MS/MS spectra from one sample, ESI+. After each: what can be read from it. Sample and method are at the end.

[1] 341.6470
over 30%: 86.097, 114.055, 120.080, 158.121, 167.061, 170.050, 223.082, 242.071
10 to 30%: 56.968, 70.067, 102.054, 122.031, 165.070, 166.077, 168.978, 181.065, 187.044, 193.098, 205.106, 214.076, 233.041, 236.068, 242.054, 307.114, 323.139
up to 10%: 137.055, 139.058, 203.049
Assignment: Low-mass fragments fit 114.055 C5H8NO2+, 102.054 C4H8NO2+, 86.097 C5H12N+. tR 9.8 min.

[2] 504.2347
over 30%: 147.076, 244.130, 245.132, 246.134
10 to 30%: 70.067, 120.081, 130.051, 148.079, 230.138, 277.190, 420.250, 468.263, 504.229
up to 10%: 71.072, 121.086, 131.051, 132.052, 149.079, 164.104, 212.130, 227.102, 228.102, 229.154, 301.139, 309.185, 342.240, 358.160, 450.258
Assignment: Best ion formula, uncertain: C24H32N5O7+. What was isolated is the M+2 isotope of that ion. tR 9.8 min.

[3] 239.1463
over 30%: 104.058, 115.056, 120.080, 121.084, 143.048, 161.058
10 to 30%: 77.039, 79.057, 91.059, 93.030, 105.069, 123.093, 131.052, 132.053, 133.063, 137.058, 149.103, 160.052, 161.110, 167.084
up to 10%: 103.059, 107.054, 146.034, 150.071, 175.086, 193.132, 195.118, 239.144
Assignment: Composition C13H20NO3+; not identified further. What was isolated is the M+1 isotope of that ion. tR 9.6 min.

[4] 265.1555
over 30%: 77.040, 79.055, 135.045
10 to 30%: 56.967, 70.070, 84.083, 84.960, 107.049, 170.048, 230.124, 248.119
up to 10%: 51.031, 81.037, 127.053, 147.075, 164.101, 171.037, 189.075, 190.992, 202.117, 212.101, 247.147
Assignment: Best ion formula, uncertain: C14H21N2O3+. tR 9.5 min.
Peaks: 77.040 = C6H5+ | 79.055 = C6H7+ | 107.049 = C7H7O+ | 135.045 = C8H7O2+

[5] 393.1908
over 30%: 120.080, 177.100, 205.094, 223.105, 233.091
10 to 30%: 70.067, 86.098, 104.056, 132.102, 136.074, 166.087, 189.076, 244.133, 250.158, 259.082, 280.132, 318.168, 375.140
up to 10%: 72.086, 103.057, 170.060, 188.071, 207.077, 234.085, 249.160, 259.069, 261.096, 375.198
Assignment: Best ion formula, uncertain: C16H30N3O6S+. What was isolated is the M+1 isotope of that ion. tR 9.8 min.

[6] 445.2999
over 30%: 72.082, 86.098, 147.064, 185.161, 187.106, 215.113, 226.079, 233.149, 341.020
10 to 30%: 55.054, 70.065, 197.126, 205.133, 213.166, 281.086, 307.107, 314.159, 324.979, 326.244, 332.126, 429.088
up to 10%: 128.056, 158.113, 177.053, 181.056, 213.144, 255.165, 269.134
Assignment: Low-mass fragments fit 72.082 C4H10N+, 70.065 C4H8N+, 55.054 C4H7+. tR 9.5 min.

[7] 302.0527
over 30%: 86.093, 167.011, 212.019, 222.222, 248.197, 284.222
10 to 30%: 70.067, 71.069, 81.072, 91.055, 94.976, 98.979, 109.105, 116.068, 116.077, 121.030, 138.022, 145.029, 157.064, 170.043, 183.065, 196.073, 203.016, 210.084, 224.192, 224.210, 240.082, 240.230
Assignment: Low-mass fragments fit 91.055 C7H7+. tR 9.5 min.

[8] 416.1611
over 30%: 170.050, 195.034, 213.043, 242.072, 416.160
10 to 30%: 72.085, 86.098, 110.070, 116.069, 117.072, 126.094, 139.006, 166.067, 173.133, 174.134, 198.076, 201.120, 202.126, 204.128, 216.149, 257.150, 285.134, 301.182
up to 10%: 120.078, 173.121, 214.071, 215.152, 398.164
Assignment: Low-mass fragments fit 173.133 C13H17+, 86.098 C5H12N+. tR 9.7 min.

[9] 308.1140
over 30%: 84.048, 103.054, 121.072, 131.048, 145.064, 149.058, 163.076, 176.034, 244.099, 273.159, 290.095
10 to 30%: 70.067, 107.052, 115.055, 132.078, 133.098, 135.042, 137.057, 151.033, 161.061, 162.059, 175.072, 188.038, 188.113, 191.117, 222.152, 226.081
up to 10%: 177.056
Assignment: Neutral losses: CH2O2 + H2O to 244.099. Low-mass fragments fit 115.055 C9H7+, 103.054 C8H7+. tR 9.6 min.

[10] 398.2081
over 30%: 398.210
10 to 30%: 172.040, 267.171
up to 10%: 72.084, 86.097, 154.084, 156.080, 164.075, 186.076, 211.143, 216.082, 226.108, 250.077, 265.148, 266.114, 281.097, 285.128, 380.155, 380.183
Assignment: Tentatively Leu-Ile-Met, CCC(C)C(NC(=O)C(N)CC(C)C)C(=O)NC(CCSC)C(=O)O or a related isomer (C17H33N3O4S, [M+Na]+). This ion alone may not settle the call. tR 9.7 min.
Peaks: 86.097 = C5H12N+ | 154.084 = C6H13NNaO2+ | 164.075 = C6H14NO2S+ | 186.076 = C8H12NO4+ | 226.108 = C11H16NO4+ | 265.148 = C12H25O4S+ | 267.171 = C14H23N2O3+ | 398.210 = C17H33N3NaO4S+ precursor

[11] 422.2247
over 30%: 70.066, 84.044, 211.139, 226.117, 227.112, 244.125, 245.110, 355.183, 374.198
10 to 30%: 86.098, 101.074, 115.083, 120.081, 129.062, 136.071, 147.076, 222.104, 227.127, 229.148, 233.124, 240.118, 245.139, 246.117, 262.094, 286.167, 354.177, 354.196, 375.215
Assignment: Low-mass fragments fit 120.081 C8H10N+, 86.098 C5H12N+, 84.044 C4H6NO+, 70.066 C4H8N+. tR 9.5 min.

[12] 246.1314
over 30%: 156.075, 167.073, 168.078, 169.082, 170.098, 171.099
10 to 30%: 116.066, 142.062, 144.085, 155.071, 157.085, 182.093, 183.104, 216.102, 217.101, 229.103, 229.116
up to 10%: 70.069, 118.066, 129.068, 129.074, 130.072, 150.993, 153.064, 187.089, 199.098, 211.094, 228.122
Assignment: Best ion formula, uncertain: C14H17N2O2+. What was isolated is the M+1 isotope of that ion. tR 9.6 min.

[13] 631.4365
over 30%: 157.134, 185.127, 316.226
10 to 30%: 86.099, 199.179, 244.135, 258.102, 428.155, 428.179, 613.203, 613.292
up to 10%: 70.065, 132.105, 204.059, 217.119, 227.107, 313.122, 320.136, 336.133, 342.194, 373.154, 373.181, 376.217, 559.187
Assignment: Best ion formula, uncertain: C30H59N6O8+. This ion alone may not settle the call. tR 9.7 min.
Peaks: 70.065 = C4H8N+ | 157.134 = C8H17N2O+ | 227.107 = C15H15O2+ | 244.135 = C15H18NO2+ | 258.102 = C17H12N3+

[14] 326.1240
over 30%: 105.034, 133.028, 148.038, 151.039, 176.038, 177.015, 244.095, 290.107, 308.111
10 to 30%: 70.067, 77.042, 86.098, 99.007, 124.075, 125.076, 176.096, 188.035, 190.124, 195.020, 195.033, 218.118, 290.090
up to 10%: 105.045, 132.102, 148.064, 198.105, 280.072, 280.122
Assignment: Low-mass fragments fit 105.045 C6H5N2+. tR 9.6 min.

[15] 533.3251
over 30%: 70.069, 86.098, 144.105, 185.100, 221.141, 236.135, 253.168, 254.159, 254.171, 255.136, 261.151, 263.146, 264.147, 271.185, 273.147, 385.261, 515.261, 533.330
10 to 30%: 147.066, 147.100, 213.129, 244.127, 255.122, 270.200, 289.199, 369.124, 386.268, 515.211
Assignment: Formula candidates: C26H49N2O7S+, score 0.11. tR 9.5 min.

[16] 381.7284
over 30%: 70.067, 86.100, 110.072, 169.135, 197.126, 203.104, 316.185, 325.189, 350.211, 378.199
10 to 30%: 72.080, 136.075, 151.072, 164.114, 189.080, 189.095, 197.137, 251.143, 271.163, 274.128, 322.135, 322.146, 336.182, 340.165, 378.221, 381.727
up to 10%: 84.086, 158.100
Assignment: Low-mass fragments fit 169.135 C9H17N2O+, 72.080 C4H10N+. tR 9.6 min.

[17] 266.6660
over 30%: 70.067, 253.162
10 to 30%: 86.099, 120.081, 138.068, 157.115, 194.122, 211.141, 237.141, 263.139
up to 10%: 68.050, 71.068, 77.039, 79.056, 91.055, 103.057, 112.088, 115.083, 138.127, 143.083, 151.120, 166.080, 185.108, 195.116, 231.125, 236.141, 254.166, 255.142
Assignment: No confident match or formula. tR 9.6 min.

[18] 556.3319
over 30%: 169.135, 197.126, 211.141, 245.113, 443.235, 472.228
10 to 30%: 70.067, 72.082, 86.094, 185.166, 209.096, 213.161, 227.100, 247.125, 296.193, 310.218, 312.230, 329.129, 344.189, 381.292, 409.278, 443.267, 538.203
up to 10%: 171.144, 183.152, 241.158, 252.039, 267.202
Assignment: Low-mass fragments fit 169.135 C9H17N2O+, 72.082 C4H10N+. tR 9.6 min.

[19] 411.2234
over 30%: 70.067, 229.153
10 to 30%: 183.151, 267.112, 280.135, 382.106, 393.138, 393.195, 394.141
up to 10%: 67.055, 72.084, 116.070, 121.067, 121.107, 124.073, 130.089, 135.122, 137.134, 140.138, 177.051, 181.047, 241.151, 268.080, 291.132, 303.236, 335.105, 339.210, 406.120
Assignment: Best ion formula, uncertain: C19H31N4O6+. tR 9.6 min.

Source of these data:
Source given for the study: vinegar
MS platform: Agilent 5977B,  TripleTOF5600
Material: commercial vinegar
Dataset: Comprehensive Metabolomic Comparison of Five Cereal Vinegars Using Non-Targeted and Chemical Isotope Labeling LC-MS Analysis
Keywords: GC-MS, LC-MS
